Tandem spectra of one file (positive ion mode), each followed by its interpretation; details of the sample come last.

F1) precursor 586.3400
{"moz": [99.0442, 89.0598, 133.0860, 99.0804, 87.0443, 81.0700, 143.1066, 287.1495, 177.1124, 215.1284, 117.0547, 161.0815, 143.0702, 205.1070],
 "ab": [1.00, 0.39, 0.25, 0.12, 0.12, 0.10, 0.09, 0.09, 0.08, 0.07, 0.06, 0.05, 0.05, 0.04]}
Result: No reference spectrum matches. Tentative formulas, best first: C30H52NO8S+ (score 0.42, explains 98%); C33H48NO8+ (score 0.22, explains 95%). Fragments with one fitting formula: 99.0804 C6H11O+, 99.0442 C5H7O2+, 89.0598 C4H9O2+. Eluted at 7.7 min.

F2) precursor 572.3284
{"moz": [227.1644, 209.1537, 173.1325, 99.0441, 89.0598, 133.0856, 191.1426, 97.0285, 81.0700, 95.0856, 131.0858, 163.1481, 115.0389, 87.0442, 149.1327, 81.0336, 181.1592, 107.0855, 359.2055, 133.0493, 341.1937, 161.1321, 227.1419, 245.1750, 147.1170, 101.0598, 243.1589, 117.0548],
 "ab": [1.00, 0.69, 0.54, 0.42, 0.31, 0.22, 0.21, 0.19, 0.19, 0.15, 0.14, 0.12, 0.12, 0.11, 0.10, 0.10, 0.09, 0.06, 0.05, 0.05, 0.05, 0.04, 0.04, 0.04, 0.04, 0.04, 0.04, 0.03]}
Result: Fragments: 227.1644 C13H23O3+, 209.1537 C13H21O2+. Best ion formula, uncertain: C25H50NO13+. Confidence 0.57. Eluted at 7.0 min.

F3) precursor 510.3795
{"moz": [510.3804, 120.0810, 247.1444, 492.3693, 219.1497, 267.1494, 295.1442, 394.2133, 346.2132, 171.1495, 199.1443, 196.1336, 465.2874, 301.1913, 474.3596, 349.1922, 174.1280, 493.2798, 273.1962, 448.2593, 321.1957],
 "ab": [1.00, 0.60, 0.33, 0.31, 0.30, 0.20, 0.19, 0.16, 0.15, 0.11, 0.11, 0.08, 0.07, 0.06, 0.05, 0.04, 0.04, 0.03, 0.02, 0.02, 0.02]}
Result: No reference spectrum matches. Tentative formulas, best first: C30H48N5O2+ (score 0.32, explains 77%). Precursor loses H2O to 492.3693. Fragments with one fitting formula: 174.1280 C12H16N+, 171.1495 C9H19N2O+, 120.0810 C8H10N+. Eluted at 9.8 min.

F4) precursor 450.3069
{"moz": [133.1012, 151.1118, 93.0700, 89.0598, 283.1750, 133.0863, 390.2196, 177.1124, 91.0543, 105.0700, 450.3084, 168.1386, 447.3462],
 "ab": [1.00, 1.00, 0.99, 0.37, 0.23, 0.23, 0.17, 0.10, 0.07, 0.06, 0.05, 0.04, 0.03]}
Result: Fragment formulas: 151.1118 C10H15O+, 93.0700 C7H9+. Ion C22H44NO8+, likely [M+NH4]+ of C22H40O8; structure open. Confidence 0.88. Eluted at 7.5 min.

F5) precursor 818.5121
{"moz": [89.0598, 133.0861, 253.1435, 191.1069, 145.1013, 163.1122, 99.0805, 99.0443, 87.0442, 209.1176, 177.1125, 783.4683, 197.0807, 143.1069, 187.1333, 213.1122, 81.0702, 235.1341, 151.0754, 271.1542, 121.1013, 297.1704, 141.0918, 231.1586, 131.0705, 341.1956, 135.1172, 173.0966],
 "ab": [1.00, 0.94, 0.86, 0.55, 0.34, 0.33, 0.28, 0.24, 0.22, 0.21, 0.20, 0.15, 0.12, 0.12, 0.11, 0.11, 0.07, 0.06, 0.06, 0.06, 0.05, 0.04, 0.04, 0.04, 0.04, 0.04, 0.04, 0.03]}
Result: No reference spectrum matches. No formula scored well. Fragments with one fitting formula: 163.1122 C11H15O+, 145.1013 C11H13+, 89.0598 C4H9O2+. Eluted at 7.1 min.

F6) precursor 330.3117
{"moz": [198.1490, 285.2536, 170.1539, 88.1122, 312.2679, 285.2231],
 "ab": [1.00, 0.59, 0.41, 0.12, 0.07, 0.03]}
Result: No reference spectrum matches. Tentative formulas, best first: C18H40N3O2+ (score 0.24, explains 45%). Precursor loses C2H7N to 285.2536. Fragments with one fitting formula: 170.1539 C10H20NO+, 88.1122 C5H14N+. Eluted at 8.1 min.

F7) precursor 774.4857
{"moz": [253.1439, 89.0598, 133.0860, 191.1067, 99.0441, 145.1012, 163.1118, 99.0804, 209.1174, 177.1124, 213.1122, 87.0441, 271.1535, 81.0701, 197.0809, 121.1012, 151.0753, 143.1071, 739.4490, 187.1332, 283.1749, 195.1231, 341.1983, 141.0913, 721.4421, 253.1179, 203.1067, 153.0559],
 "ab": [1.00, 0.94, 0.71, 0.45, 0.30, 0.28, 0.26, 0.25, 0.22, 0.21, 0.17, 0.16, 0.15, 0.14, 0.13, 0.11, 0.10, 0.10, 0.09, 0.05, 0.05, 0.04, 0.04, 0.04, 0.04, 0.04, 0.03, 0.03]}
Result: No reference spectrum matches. No formula scored well. Fragments with one fitting formula: 145.1012 C11H13+, 99.0441 C5H7O2+, 89.0598 C4H9O2+. Eluted at 7.0 min.

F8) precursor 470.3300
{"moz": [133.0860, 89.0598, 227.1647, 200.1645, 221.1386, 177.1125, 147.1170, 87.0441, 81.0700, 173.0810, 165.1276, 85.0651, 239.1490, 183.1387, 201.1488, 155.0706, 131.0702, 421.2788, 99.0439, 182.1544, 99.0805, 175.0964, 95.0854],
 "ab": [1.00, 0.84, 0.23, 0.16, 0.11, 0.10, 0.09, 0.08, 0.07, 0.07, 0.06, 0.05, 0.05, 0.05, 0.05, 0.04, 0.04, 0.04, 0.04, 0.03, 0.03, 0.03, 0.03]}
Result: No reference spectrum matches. No formula scored well. Fragments with one fitting formula: 147.1170 C11H15+, 89.0598 C4H9O2+, 87.0441 C4H7O2+. Eluted at 7.9 min.

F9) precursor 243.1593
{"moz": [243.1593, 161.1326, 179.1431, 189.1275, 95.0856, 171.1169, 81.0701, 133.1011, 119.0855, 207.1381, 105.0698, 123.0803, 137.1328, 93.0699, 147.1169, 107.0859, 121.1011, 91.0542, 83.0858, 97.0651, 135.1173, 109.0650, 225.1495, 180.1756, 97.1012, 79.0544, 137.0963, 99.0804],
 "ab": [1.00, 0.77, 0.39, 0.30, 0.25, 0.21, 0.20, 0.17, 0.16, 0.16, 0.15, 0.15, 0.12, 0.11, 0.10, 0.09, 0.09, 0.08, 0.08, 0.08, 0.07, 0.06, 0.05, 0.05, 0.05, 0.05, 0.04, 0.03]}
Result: A weak lead: FA 13:2;O2, C13H22O4, [M+H]+. Confidence 0.51. Eluted at 7.8 min.

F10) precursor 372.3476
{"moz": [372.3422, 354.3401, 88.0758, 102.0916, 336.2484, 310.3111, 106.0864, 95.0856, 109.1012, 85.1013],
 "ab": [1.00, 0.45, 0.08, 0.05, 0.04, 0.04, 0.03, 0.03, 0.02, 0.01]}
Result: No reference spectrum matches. No formula scored well. Fragments with one fitting formula: 106.0864 C4H12NO2+, 102.0916 C5H12NO+, 88.0758 C4H10NO+. Eluted at 9.7 min.

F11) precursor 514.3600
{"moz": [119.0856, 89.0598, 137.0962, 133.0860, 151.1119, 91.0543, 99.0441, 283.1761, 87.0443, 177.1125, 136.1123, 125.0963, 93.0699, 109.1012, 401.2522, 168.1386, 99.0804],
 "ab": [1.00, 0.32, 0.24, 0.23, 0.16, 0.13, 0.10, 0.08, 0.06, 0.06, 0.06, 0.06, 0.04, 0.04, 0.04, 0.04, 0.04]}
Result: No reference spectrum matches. Tentative formulas, best first: C24H52NO10+ (score 0.42, explains 95%). Fragments with one fitting formula: 137.0962 C9H13O+, 119.0856 C9H11+, 89.0598 C4H9O2+. Eluted at 7.7 min.

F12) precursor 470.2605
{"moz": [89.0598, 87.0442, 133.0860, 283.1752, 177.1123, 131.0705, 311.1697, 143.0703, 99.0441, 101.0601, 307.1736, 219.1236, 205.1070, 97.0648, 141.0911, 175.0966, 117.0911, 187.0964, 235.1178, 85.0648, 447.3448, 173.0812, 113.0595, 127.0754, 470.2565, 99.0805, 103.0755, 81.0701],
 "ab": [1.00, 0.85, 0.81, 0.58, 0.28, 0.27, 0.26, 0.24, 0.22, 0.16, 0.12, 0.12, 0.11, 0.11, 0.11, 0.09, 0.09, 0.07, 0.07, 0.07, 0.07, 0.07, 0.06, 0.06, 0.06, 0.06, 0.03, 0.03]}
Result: Peaks explained: 283.1752 C12H27O7+, 89.0598 C4H9O2+, 87.0442 C4H7O2+. Best ion formula, uncertain: C20H40NO11+. Confidence 0.80. Eluted at 7.0 min.

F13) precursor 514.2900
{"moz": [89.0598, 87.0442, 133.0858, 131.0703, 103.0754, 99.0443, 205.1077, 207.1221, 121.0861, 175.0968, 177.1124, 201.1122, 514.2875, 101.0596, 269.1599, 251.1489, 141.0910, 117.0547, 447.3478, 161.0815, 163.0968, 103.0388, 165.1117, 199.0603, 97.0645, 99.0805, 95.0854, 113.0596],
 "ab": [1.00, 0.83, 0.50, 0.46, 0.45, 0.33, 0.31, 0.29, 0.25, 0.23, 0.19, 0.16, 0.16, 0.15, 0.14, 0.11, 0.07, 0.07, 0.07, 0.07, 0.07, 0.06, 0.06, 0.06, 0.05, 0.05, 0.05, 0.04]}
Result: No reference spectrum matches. No formula scored well. Fragments with one fitting formula: 131.0703 C6H11O3+, 89.0598 C4H9O2+, 87.0442 C4H7O2+. Eluted at 7.4 min.

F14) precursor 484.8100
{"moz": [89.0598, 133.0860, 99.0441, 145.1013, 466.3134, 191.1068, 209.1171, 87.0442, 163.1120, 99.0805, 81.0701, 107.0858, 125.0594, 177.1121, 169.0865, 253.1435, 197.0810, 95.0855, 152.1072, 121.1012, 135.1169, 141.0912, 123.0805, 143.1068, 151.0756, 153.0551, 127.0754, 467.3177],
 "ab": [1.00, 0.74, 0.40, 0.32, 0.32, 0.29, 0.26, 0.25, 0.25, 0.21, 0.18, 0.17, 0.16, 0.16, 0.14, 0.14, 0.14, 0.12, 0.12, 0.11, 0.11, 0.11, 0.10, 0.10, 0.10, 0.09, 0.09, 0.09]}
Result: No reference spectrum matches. No formula scored well. Fragments with one fitting formula: 145.1013 C11H13+, 99.0441 C5H7O2+, 89.0598 C4H9O2+. Eluted at 7.3 min.

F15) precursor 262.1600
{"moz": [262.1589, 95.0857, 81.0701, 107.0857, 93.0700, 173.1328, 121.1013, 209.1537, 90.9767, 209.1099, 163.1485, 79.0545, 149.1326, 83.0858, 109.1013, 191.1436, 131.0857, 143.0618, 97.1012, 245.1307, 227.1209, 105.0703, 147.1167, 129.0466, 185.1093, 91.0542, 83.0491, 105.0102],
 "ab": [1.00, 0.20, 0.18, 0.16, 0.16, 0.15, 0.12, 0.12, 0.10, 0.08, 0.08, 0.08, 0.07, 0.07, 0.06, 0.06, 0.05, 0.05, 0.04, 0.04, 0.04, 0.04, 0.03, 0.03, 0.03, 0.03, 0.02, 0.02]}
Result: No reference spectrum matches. Tentative formulas, best first: C19H20N+ (score 0.17, explains 65%). Fragments with one fitting formula: 95.0857 C7H11+, 81.0701 C6H9+, 79.0545 C6H7+. Eluted at 8.0 min.

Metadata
Source given for the study: environmental samples
Instrument: Q Exactive
This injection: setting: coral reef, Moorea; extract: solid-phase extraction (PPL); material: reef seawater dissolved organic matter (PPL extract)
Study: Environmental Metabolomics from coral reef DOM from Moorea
